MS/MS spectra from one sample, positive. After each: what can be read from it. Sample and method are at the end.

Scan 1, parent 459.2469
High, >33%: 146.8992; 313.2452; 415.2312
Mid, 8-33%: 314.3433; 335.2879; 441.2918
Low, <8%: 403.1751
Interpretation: Tentative composition C21H41NaO7P+. This scan alone may not settle the call. Elutes at 455 s.

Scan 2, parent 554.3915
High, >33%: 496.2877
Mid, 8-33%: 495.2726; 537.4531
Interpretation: Tentative composition C26H57N3O7P+. This scan alone may not settle the call. Some main peaks are unassigned, so the spectrum may be mixed. Elutes at 462 s.

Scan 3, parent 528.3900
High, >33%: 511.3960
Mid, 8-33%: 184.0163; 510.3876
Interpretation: Tentative composition C29H54NO7+. This scan alone may not settle the call. Some main peaks are unassigned, so the spectrum may be mixed. Elutes at 464 s.

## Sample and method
Instrument: LTQ Velos ETD
Study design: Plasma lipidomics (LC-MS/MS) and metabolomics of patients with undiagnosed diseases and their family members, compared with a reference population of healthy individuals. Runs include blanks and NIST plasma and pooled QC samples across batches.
Method: LC-MS/MS lipidomics, positive mode
Run type: pooled QC
Dataset: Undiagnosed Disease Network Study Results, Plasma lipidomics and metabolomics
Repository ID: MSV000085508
